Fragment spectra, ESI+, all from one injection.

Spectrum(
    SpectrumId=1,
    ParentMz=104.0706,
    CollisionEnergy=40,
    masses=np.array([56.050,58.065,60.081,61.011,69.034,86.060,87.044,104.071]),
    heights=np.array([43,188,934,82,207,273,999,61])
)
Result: C4H10NO2+; most likely C4H9NO2 as [M+H]+. No structure assigned. The spectrum may be mixed. RT = 15.8 min.
Peak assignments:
104.071 precursor
87.044 C4H7O2+ loss of NH3
86.060 C4H8NO+ loss of H2O
69.034 C4H5O+ loss of H2O + NH3
60.081 C3H10N+ loss of CO2
58.065 C3H8N+ loss of CH2O2
56.050 C3H6N+ loss of CH4O2
Ranked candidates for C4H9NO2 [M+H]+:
gamma-Aminobutyric acid, NCCCC(=O)O: 0.31
3-Aminobutanoic acid, CC(N)CC(=O)O: 0.04
other: 0.65

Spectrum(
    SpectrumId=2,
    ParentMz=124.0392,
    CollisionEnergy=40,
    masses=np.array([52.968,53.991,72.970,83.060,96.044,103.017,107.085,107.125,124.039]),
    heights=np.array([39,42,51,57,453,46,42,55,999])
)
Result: [M+H]+ of C6H5NO2; best candidate, uncertain: Picolinic acid, O=C(O)c1ccccn1. The spectrum may be mixed. RT = 15.8 min.
Peak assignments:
124.039 precursor
96.044 C5H6NO+ loss of CO
Ranked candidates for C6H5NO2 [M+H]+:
Picolinic acid, O=C(O)c1ccccn1: 0.53
other: 0.47

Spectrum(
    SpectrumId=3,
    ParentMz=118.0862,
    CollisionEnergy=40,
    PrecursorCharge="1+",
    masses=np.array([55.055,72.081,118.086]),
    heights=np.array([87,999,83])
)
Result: Ion formula C5H12NO2+; adduct and structure open. Class: Carboxylic acids and derivatives. RT = 15.9 min.
Peak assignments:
118.086 precursor
72.081 C4H10N+ loss of CH2O2
55.055 C4H7+ loss of CH5NO2

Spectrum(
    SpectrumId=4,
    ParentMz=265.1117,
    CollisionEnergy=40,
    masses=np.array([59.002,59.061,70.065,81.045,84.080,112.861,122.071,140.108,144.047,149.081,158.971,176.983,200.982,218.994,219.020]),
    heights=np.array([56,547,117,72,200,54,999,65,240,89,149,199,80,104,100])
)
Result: Ion formula probably C12H17N4OS+. This spectrum alone may not be enough to confirm it. RT = 15.9 min.
Peak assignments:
144.047 C6H10NOS+
122.071 C6H8N3+
84.080 C5H10N+
81.045 C4H5N2+
70.065 C4H8N+
59.061 C2H7N2+

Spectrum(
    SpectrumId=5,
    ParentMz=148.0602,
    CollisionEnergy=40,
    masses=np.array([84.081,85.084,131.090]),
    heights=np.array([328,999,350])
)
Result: Ion formula C5H10NO4+; adduct and structure open. Some main peaks are unassigned, so the spectrum may be mixed. The spectrum may be mixed. RT = 16.0 min

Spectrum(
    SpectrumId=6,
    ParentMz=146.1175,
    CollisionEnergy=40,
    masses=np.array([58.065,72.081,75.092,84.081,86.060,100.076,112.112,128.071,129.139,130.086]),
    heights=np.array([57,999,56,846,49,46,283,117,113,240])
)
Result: Small ions: 130.086 C6H12NO2+, 112.112 C7H14N+, 84.081 C5H10N+, 75.092 C3H11N2+, 72.081 C4H10N+, 58.065 C3H8N+. Commonly read as 84.081 (lysine or pipecolate immonium), though other structures fit. The spectrum may be mixed. RT = 16.1 min

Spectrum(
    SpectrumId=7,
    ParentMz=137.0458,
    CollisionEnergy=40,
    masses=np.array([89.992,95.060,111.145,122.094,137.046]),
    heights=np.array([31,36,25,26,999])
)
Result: Ion formula probably C5H5N4O+. The spectrum may be mixed. RT = 16.3 min

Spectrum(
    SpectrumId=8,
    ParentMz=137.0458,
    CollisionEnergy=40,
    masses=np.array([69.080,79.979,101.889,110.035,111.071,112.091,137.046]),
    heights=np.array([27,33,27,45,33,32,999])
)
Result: [M+H]+ of C5H4N4O; best candidate, uncertain: Allopurinol, Oc1ncnc2n[nH]cc12. The spectrum may be mixed. RT = 16.7 min

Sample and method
Study organism: Homo sapiens
Mass spectrometer: Thermo Q Exactive Plus Orbitrap
Sample metadata: chromatography: HILIC; Water''s Xbridge amide (100 x 3mm, 3.5 um); material: Brain
Data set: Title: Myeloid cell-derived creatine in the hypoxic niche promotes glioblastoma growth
